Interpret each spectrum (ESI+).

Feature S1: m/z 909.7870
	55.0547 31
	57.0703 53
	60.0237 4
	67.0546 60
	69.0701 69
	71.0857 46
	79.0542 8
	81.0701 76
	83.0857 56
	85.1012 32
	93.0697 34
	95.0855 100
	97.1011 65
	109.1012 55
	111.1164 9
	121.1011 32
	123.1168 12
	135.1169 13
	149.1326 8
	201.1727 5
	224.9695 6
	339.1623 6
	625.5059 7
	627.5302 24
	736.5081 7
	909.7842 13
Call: C57H106NaO6+; most likely C57H106O6 as [M+Na]+. No structure assigned. RT = 5.3 min.
Assigned peaks: m/z 55.0547 C4H7+; m/z 57.0703 C4H9+; m/z 67.0546 C5H7+; m/z 69.0701 C5H9+; m/z 71.0857 C5H11+; m/z 79.0542 C6H7+; m/z 81.0701 C6H9+; m/z 83.0857 C6H11+; m/z 85.1012 C6H13+; m/z 93.0697 C7H9+; m/z 95.0855 C7H11+; m/z 97.1011 C7H13+; m/z 109.1012 C8H13+; m/z 111.1164 C8H15+; m/z 121.1011 C9H13+; m/z 123.1168 C9H15+; m/z 135.1169 C10H15+; m/z 149.1326 C11H17+; m/z 909.7842 C57H106NaO6+ precursor

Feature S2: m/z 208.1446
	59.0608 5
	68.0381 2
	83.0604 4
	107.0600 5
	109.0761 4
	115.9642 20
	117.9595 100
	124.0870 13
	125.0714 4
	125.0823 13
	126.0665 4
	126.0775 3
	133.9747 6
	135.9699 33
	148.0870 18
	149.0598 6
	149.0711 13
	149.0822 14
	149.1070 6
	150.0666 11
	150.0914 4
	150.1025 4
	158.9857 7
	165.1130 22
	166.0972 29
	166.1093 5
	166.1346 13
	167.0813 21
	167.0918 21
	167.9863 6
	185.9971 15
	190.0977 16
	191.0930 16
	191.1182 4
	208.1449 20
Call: Best ion formula, uncertain: C11H18N3O+. This spectrum alone may not be enough to confirm it. Much of the strong signal is not assigned to this ion. RT = 3.3 min

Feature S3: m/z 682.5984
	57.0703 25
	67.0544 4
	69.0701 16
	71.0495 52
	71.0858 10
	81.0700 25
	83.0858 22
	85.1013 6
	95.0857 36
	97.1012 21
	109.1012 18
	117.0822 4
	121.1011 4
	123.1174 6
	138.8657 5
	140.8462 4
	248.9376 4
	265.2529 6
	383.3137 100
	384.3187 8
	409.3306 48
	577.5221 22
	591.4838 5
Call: The ion is C41H80NO6+. Likely class: Glycerolipids. RT = 4.4 min.
Assigned peaks: m/z 57.0703 C4H9+; m/z 69.0701 C5H9+; m/z 71.0495 C4H7O+; m/z 71.0858 C5H11+; m/z 81.0700 C6H9+; m/z 83.0858 C6H11+; m/z 85.1013 C6H13+; m/z 95.0857 C7H11+; m/z 97.1012 C7H13+; m/z 109.1012 C8H13+; m/z 121.1011 C9H13+; m/z 123.1174 C9H15+; m/z 265.2529 C18H33O+; m/z 409.3306 C25H45O4+; m/z 577.5221 C40H67NO+•

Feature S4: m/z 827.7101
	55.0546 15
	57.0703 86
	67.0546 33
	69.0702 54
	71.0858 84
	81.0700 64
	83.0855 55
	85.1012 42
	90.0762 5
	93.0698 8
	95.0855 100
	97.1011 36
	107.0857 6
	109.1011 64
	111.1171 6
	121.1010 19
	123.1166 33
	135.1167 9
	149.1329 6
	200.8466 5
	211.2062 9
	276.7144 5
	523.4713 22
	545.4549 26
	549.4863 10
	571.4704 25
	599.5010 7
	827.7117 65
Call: C51H96NaO6+; most likely C51H96O6 as [M+Na]+. No structure assigned. Likely class: Glycerolipids. RT = 4.7 min.
Assigned peaks: m/z 55.0546 C4H7+; m/z 57.0703 C4H9+; m/z 67.0546 C5H7+; m/z 69.0702 C5H9+; m/z 71.0858 C5H11+; m/z 81.0700 C6H9+; m/z 83.0855 C6H11+; m/z 85.1012 C6H13+; m/z 93.0698 C7H9+; m/z 95.0855 C7H11+; m/z 97.1011 C7H13+; m/z 107.0857 C8H11+; m/z 109.1011 C8H13+; m/z 111.1171 C8H15+; m/z 121.1010 C9H13+; m/z 123.1166 C9H15+; m/z 135.1167 C10H15+; m/z 149.1329 C11H17+; m/z 211.2062 C14H27O+; m/z 571.4704 C35H64NaO4+; m/z 599.5010 C37H68NaO4+; m/z 827.7117 C51H96NaO6+ precursor

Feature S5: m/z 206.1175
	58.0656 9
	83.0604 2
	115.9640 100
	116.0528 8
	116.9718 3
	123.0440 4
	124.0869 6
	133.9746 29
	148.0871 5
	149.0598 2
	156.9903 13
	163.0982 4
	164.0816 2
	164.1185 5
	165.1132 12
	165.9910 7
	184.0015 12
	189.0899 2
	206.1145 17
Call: Best ion formula, uncertain: C12H16NO2+. This spectrum alone may not be enough to confirm it. Much of the strong signal is not assigned to this ion. RT = 4.7 min

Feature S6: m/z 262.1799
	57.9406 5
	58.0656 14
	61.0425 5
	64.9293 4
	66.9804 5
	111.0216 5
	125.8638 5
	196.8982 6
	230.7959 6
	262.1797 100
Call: Best ion formula, uncertain: C16H24NO2+. RT = 3.5 min

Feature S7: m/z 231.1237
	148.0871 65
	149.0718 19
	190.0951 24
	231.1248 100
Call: Best ion formula, uncertain: C12H15N4O+. This spectrum alone may not be enough to confirm it. RT = 4.3 min.
Assigned peaks: m/z 148.0871 C8H10N3+; m/z 149.0718 C8H9N2O+; m/z 231.1248 C12H15N4O+ precursor

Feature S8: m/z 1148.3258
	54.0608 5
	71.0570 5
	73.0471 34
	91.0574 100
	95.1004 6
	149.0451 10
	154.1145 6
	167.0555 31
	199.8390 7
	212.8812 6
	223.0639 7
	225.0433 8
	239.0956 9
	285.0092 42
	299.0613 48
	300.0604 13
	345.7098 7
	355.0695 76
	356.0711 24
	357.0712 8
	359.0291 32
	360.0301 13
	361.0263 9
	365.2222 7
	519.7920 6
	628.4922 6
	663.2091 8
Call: Reads as siloxane background ion. RT = 4.4 min

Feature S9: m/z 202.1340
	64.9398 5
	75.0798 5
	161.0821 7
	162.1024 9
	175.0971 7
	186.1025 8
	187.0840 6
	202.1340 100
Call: Best ion formula, uncertain: C12H16N3+. RT = 4.6 min

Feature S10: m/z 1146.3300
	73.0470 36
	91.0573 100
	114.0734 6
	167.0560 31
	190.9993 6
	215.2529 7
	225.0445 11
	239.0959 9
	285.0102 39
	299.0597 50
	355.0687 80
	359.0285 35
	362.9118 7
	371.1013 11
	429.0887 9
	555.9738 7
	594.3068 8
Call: Reads as siloxane background ion. RT = 4.5 min

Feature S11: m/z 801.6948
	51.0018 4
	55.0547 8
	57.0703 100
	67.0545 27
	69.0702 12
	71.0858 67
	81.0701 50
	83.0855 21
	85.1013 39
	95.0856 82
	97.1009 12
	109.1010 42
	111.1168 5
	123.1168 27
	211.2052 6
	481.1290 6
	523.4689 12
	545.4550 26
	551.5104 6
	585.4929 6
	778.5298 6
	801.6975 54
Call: Best ion formula, uncertain: C49H94NaO6+. RT = 4.9 min.
Assigned peaks: m/z 55.0547 C4H7+; m/z 57.0703 C4H9+; m/z 67.0545 C5H7+; m/z 69.0702 C5H9+; m/z 71.0858 C5H11+; m/z 81.0701 C6H9+; m/z 83.0855 C6H11+; m/z 85.1013 C6H13+; m/z 95.0856 C7H11+; m/z 97.1009 C7H13+; m/z 109.1010 C8H13+; m/z 111.1168 C8H15+; m/z 123.1168 C9H15+; m/z 211.2052 C14H27O+; m/z 523.4689 C31H64NaO4+; m/z 545.4550 C33H62NaO4+; m/z 801.6975 C49H94NaO6+ precursor

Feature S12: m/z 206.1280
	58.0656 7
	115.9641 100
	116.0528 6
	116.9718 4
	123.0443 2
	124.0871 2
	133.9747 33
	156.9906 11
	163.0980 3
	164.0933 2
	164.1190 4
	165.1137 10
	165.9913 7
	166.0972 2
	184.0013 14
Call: Fragments with one fitting formula: 165.1137 C8H13N4+, 58.0656 C3H8N+. RT = 4.6 min

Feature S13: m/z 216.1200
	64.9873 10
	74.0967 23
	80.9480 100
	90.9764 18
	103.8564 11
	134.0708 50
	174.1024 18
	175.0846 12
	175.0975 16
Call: Fragments with one fitting formula: 134.0708 C7H8N3+, 74.0967 C4H12N+. RT = 5.3 min

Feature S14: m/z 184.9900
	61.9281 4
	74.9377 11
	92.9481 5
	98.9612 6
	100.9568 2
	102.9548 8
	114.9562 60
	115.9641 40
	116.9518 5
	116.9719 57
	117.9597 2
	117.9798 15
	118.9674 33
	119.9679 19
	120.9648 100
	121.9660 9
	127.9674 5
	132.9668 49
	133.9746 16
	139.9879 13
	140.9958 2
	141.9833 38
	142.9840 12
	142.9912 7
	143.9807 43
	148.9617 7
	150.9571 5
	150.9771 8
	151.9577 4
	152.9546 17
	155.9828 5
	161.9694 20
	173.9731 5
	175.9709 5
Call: Reads as inorganic or metal-containing ion. RT = 4.0 min

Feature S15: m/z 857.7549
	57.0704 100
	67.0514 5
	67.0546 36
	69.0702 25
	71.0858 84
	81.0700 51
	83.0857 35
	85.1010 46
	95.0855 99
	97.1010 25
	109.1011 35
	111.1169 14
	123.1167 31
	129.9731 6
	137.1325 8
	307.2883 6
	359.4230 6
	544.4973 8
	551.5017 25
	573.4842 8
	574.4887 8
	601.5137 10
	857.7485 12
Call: C53H102NaO6+; most likely C53H102O6 as [M+Na]+. No structure assigned. RT = 5.1 min.
Assigned peaks: m/z 57.0704 C4H9+; m/z 67.0546 C5H7+; m/z 69.0702 C5H9+; m/z 71.0858 C5H11+; m/z 81.0700 C6H9+; m/z 83.0857 C6H11+; m/z 85.1010 C6H13+; m/z 95.0855 C7H11+; m/z 97.1010 C7H13+; m/z 109.1011 C8H13+; m/z 111.1169 C8H15+; m/z 123.1167 C9H15+; m/z 137.1325 C10H17+; m/z 573.4842 C35H66NaO4+; m/z 857.7485 C53H102NaO6+ precursor

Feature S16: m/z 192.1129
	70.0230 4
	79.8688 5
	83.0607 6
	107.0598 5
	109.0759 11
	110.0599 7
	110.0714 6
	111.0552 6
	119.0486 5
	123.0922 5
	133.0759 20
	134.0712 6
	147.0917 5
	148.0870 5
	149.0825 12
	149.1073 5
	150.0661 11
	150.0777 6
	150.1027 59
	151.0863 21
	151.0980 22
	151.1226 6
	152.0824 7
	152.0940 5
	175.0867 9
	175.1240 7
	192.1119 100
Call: Best ion formula, uncertain: C10H14N3O+. RT = 5.0 min.
Assigned peaks: m/z 83.0607 C4H7N2+; m/z 107.0598 C6H7N2+; m/z 109.0759 C6H9N2+; m/z 110.0599 C6H8NO+; m/z 110.0714 C5H8N3+; m/z 111.0552 C5H7N2O+; m/z 119.0486 C8H7O+; m/z 123.0922 C7H11N2+; m/z 133.0759 C8H9N2+; m/z 134.0712 C7H8N3+; m/z 147.0917 C9H11N2+; m/z 148.0870 C8H10N3+; m/z 149.1073 C9H13N2+; m/z 150.0661 C7H8N3O+; m/z 150.1027 C8H12N3+; m/z 151.0863 C8H11N2O+; m/z 152.0824 C7H10N3O+; m/z 175.0867 C10H11N2O+; m/z 192.1119 C10H14N3O+ precursor

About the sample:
MS platform: Q Exactive
Sample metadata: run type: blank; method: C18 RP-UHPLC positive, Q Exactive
Study: cheese cultures - Jan 2018
Tags: cheese, bacteria, fungi, untargeted
Accession: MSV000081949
